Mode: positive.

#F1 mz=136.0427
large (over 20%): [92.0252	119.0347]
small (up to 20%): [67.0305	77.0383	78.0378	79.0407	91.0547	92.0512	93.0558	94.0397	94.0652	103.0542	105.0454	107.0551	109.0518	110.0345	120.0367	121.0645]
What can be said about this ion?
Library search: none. No formula scored well. Retention 0.4 min.

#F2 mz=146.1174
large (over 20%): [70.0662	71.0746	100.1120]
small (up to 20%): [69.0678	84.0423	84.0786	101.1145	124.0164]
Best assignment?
Composition C7H16NO2+; not identified further. Class: Carboxylic acids and derivatives. This scan alone may not settle the call. Estimated probability 0.95. Retention 0.4 min.
Annotated peaks: 100.1120 = C6H14N+ (loss of CH2O2)

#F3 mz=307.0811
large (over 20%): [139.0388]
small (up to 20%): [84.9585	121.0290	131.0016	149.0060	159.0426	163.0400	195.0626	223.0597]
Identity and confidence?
Tentatively Epigallocatechin, Oc1cc(O)c2c(c1)OC(c1cc(O)c(O)c(O)c1)C(O)C2 (C15H14O7, [M+H]+). Estimated probability 0.65. Retention 0.8 min.
Annotated peaks: 223.0597 = C11H11O5+ (loss of C4H4O2); 163.0400 = C9H7O3+; 139.0388 = C7H7O3+; 121.0290 = C7H5O2+
Possible structures for C15H14O7 [M+H]+ (probability): Epigallocatechin, Oc1cc(O)c2c(c1)OC(c1cc(O)c(O)c(O)c1)C(O)C2 (0.65); something else (0.35)

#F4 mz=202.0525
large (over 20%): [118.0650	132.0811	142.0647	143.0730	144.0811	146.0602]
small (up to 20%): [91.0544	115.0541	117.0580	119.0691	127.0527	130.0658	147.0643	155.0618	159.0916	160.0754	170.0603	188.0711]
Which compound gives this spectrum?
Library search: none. No formula scored well. Fragments with one fitting formula: 91.0544 C7H7+. Retention 1.3 min.

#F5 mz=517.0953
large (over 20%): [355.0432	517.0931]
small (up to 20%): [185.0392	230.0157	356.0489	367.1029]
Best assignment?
Likely Patulitrin, COc1c(OC2OC(CO)C(O)C(O)C2O)cc2oc(-c3ccc(O)c(O)c3)c(O)c(=O)c2c1O or a close isomer (C22H22O13, [M+Na]+). Estimated probability 0.74. Retention 3.2 min.
Annotated peaks: 517.0931 = C22H22NaO13+ precursor; 367.1029 = C17H19O9+; 355.0432 = C16H12NaO8+

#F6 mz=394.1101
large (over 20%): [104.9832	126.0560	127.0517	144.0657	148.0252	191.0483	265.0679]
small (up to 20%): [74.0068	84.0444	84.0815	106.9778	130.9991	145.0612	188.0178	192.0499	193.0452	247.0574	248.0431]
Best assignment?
Best ion formula, uncertain: C14H24N3O6S2+. Estimated probability 0.67. Retention 3.5 min.
Annotated peaks: 265.0679 = C9H17N2O3S2+; 247.0574 = C9H15N2O2S2+; 193.0452 = C5H9N2O6+; 148.0252 = C5H10NS2+; 145.0612 = C5H9N2O3+; 144.0657 = C6H10NO3+; 130.9991 = C5H7S2+; 126.0560 = C6H8NO2+; 104.9832 = C3H5S2+; 84.0815 = C5H10N+; 84.0444 = C4H6NO+; 74.0068 = C2H4NS+
Possible structures for C14H23N3O6S2 [M+H]+ (probability): C=CCSSCC(NC(=O)CCC(N)C(=O)O)C(=O)NC(C)C(=O)O (in silico) (0.13); something else (0.87)

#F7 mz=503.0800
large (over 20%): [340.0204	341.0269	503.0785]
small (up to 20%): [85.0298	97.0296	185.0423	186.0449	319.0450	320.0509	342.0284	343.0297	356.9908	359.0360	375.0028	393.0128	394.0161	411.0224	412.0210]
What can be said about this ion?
Likely Myricetin-3-O-galactoside, O=c1c(OC2OC(CO)C(O)C(O)C2O)c(-c2cc(O)c(O)c(O)c2)oc2cc(O)cc(O)c12 or a close isomer (C21H20O13, [M+Na]+). Estimated probability 0.75. Retention 3.7 min.
Annotated peaks: 503.0785 = C21H20NaO13+ precursor; 341.0269 = C15H10NaO8+; 319.0450 = C15H11O8+; 185.0423 = C6H10NaO5+

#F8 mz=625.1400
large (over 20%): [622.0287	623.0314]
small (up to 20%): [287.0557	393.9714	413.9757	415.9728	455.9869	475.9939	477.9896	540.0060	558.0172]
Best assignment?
Best ion formula, uncertain: C27H29O17+. This scan alone may not settle the call. Much of the strong signal is not assigned to this ion. Retention 3.7 min.

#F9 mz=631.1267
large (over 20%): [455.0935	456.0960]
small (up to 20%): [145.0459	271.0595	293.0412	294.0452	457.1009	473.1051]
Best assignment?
Likely formula C27H28O16 ([M+Na]+, ion C27H28NaO16+). Retention 3.9 min.

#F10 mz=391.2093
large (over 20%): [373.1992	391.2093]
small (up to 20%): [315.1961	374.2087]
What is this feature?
Likely formula C20H32O6 ([M+Na]+, ion C20H32NaO6+). Estimated probability 0.77. Retention 4.1 min.
Annotated peaks: 391.2093 = C20H32NaO6+ precursor; 373.1992 = C20H30NaO5+ (loss of H2O); 315.1961 = C20H27O3+ (loss of H5NaO3)
Possible structures for C20H32O6 [M+Na]+ (probability): 20-hydroxy-PGE2 (LMFA03010014), O=C(O)CCCC=CCC1C(=O)CC(O)C1C=CC(O)CCCCCO (0.09); 5(6)-Epoxy Prostaglandin E1, CCCCCC(O)C=CC1C(O)CC(=O)C1CC1OC1CCCC(=O)O (0.05); something else (0.86)

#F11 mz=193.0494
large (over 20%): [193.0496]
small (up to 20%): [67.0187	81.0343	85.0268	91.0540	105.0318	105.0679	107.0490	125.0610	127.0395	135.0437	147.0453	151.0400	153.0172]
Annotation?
Best ion formula, uncertain: C10H9O4+. May be an in-source fragment. Estimated probability 0.59. Retention 4.4 min.
Annotated peaks: 193.0496 = C10H9O4+ precursor; 151.0400 = C8H7O3+ (loss of C2H2O); 135.0437 = C8H7O2+ (loss of C2H2O2); 127.0395 = C6H7O3+ (loss of C4H2O); 107.0490 = C7H7O+ (loss of C3H2O3); 91.0540 = C7H7+; 81.0343 = C5H5O+; 67.0187 = C4H3O+

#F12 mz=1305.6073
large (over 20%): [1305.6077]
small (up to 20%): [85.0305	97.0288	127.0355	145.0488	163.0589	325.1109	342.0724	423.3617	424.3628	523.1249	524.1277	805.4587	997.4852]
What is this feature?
Composition C60H98NaO29+; not identified further. Another ion of the same compound would help confirm this. Retention 4.4 min.

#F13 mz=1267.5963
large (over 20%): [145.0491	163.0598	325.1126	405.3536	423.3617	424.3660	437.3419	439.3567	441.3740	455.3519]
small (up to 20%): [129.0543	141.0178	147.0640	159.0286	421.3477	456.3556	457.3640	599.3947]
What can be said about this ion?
[M+H]+ of C59H94O29; a weak lead is dianversicoside G, CC1(C)CCC2(C(=O)OC3OC(COC4OC(CO)C(O)C(O)C4OC4OC(CO)C(O)C(O)C4O)C(O)C(OC4OC(CO)C(O)C(O)C4O)C3O)CCC3(C)C(=CCC4C5(C)CCC(OC6OCC(O)C(O)C6O)C(C)(C(=O)O)C5CCC43C)C2C1 or something close to it. Estimated probability 0.69. Retention 4.5 min.
Annotated peaks: 455.3519 = C30H47O3+; 441.3740 = C30H49O2+; 439.3567 = C30H47O2+; 437.3419 = C30H45O2+; 423.3617 = C30H47O+; 421.3477 = C30H45O+; 325.1126 = C12H21O10+; 163.0598 = C6H11O5+; 159.0286 = C6H7O5+; 145.0491 = C6H9O4+; 141.0178 = C6H5O4+; 129.0543 = C6H9O3+

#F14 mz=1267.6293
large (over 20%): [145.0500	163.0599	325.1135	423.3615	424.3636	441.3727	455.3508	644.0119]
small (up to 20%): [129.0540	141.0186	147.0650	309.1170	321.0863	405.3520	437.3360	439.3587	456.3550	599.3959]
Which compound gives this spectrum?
[M+H]+ of C60H98O28; a weak lead is CC1OC(OC2C(OC3C(OC4CCC5(C)C(CCC6(C)C5CC=C5C7CC(C)(C)CC(OC8OC(CO)C(O)C(O)C8OC8OC(CO)C(O)C(O)C8O)C7(C)CCC56C)C4(C)CO)OC(C(=O)O)C(O)C3O)OC(CO)C(O)C2O)C(O)C(O)C1O or something close to it. Class: Prenol lipids. Estimated probability 0.51. Retention 4.5 min.
Annotated peaks: 441.3727 = C30H49O2+; 423.3615 = C30H47O+; 405.3520 = C30H45+; 325.1135 = C12H21O10+; 163.0599 = C6H11O5+; 147.0650 = C6H11O4+; 145.0500 = C6H9O4+; 141.0186 = C6H5O4+; 129.0540 = C6H9O3+

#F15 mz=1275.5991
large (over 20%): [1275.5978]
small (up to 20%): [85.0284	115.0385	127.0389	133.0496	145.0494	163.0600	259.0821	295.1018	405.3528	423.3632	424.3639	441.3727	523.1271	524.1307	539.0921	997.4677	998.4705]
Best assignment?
Likely formula C59H96O28 ([M+Na]+, ion C59H96NaO28+). Another ion of the same compound would help confirm this. Estimated probability 0.91. Retention 4.6 min.
Annotated peaks: 1275.5978 = C59H96NaO28+ precursor; 441.3727 = C30H49O2+; 423.3632 = C30H47O+; 405.3528 = C30H45+; 295.1018 = C11H19O9+; 259.0821 = C11H15O7+; 163.0600 = C6H11O5+; 145.0494 = C6H9O4+; 133.0496 = C5H9O4+; 127.0389 = C6H7O3+; 115.0385 = C5H7O3+; 85.0284 = C4H5O2+

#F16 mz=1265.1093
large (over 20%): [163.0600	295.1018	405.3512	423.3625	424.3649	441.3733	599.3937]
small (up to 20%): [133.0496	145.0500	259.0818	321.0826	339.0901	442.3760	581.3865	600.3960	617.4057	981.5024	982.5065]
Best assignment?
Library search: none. No formula scored well. Fragments with one fitting formula: 163.0600 C6H11O5+, 145.0500 C6H9O4+, 133.0496 C5H9O4+. Retention 4.6 min.

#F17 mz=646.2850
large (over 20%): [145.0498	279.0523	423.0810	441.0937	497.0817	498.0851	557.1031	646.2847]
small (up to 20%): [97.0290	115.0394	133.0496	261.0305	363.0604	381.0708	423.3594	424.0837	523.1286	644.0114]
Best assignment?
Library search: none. No formula scored well. Fragments with one fitting formula: 145.0498 C6H9O4+, 133.0496 C5H9O4+, 115.0394 C5H7O3+. Retention 4.6 min.

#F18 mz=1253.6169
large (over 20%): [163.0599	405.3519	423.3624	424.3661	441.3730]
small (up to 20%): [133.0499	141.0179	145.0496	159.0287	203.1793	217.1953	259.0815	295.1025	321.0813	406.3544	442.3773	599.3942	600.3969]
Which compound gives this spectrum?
[M+H]+ of C59H96O28; a weak lead is CC1(C)CC(OC2OCC(O)C(O)C2OC2OC(CO)C(O)C(O)C2O)C2(C)CCC3(C)C(=CCC4C5(C)CCC(OC6OC(C(=O)O)C(O)C(O)C6OC6OC(CO)C(O)C(O)C6OC6OC(CO)C(O)C(O)C6O)C(C)(CO)C5CCC43C)C2C1 or something close to it. Estimated probability 0.51. Retention 4.6 min.
Annotated peaks: 441.3730 = C30H49O2+; 423.3624 = C30H47O+; 405.3519 = C30H45+; 321.0813 = C12H17O10+; 295.1025 = C11H19O9+; 259.0815 = C11H15O7+; 217.1953 = C16H25+; 203.1793 = C15H23+; 163.0599 = C6H11O5+; 159.0287 = C6H7O5+; 145.0496 = C6H9O4+; 141.0179 = C6H5O4+; 133.0499 = C5H9O4+

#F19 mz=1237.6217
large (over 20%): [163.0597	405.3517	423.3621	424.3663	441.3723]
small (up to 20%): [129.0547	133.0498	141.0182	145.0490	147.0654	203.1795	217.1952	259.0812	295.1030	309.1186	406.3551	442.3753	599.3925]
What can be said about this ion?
[M+H]+ of C59H96O27; a weak lead is CC1OC(OC2C(OC3C(OC4CCC5(C)C(CCC6(C)C5CC=C5C7CC(C)(C)CC(OC8OCC(O)C(O)C8OC8OC(CO)C(O)C(O)C8O)C7(C)CCC56C)C4(C)CO)OC(C(=O)O)C(O)C3O)OC(CO)C(O)C2O)C(O)C(O)C1O or something close to it. Estimated probability 0.52. Retention 4.6 min.
Annotated peaks: 441.3723 = C30H49O2+; 423.3621 = C30H47O+; 405.3517 = C30H45+; 309.1186 = C12H21O9+; 295.1030 = C11H19O9+; 259.0812 = C11H15O7+; 217.1952 = C16H25+; 203.1795 = C15H23+; 163.0597 = C6H11O5+; 147.0654 = C6H11O4+; 145.0490 = C6H9O4+; 141.0182 = C6H5O4+; 133.0498 = C5H9O4+; 129.0547 = C6H9O3+
Possible structures for C59H96O27 [M+H]+ (probability): CC1OC(OC2C(OC3C(C(=O)O)OC(OC4CCC5(C)C(CCC6(C)C5CCC57OCC8(CCC(C)(C)CC85)C(O)CC67C)C4(C)C)C(OC4OC(CO)C(OC5OC(CO)C(O)C5O)C(O)C4O)C3O)OC(CO)C(O)C2O)C(O)C(O)C1O (0.07); CC1OC(OC2C(OC3C(O)C(C(=O)O)OC(OC4CCC5(C)C(CCC6(C)C5CCC57OCC8(CCC(C)(C)CC85)C(O)CC67C)C4(C)C)C3OC3OC(CO)C(OC4OCC(O)C(O)C4O)C(O)C3O)OC(CO)C(O)C2O)C(O)C(O)C1O (0.06); CC1OC(OC2C(OC3C(OC4CCC5(C)C(CCC6(C)C5CC=C5C7CC(C)(C)CC(OC8OCC(O)C(O)C8OC8OC(CO)C(O)C(O)C8O)C7(C)CCC56C)C4(C)CO)OC(C(=O)O)C(O)C3O)OC(CO)C(O)C2O)C(O)C(O)C1O (0.04); something else (0.83)

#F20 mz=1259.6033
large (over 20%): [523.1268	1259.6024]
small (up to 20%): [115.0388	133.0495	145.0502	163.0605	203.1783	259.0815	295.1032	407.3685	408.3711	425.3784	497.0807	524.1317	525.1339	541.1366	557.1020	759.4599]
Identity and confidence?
Best ion formula, uncertain: C59H96NaO27+. This scan alone may not settle the call. Retention 4.7 min.

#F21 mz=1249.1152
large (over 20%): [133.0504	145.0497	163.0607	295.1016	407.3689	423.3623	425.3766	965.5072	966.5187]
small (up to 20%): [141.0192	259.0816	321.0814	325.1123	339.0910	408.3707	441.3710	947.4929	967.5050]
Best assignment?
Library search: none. No formula scored well. Fragments with one fitting formula: 145.0497 C6H9O4+. Retention 4.7 min.

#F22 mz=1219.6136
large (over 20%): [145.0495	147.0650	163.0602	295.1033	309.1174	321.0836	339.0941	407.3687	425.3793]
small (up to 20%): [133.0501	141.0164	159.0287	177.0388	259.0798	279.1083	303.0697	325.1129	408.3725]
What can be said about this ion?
Best ion formula, uncertain: C59H95O26+. Estimated probability 0.60. Retention 4.7 min.
Annotated peaks: 425.3793 = C30H49O+; 407.3687 = C30H47+; 325.1129 = C12H21O10+; 309.1174 = C12H21O9+; 295.1033 = C11H19O9+; 279.1083 = C11H19O8+; 177.0388 = C6H9O6+; 163.0602 = C6H11O5+; 159.0287 = C6H7O5+; 147.0650 = C6H11O4+; 145.0495 = C6H9O4+; 133.0501 = C5H9O4+
Possible structures for C59H96O27 [M+H-H2O]+ (probability): CC1OC(OC2C(OC3C(O)C(C(=O)O)OC(OC4CCC5(C)C(CCC6(C)C5CCC57OCC8(CCC(C)(C)CC85)C(O)CC67C)C4(C)C)C3OC3OC(CO)C(OC4OCC(O)C(O)C4O)C(O)C3O)OC(CO)C(O)C2O)C(O)C(O)C1O (0.10); something else (0.90)

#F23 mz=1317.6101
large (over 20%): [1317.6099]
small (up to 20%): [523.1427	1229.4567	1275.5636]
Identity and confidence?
Composition C61H98NaO29+; not identified further. Another ion of the same compound would help confirm this. Retention 4.8 min.

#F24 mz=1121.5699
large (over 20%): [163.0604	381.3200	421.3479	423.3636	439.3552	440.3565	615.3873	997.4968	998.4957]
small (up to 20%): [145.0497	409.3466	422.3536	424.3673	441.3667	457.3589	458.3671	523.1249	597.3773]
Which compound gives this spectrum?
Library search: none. No formula scored well. Fragments with one fitting formula: 163.0604 C6H11O5+, 145.0497 C6H9O4+. Retention 4.8 min.

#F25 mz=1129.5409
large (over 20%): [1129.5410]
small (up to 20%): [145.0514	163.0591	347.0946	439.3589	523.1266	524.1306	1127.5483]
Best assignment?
Composition C53H86NaO24+; not identified further. Another ion of the same compound would help confirm this. Retention 4.8 min.

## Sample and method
Source given for the study: food metagenome
Mass spectrometer: maXis
Preparation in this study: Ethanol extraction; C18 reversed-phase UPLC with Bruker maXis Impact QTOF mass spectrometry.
This injection: method: C18 RP-UPLC, Bruker maXis Impact QTOF; extract: ethanol; material: food
Dataset: ONR - Human Diet - QTOF
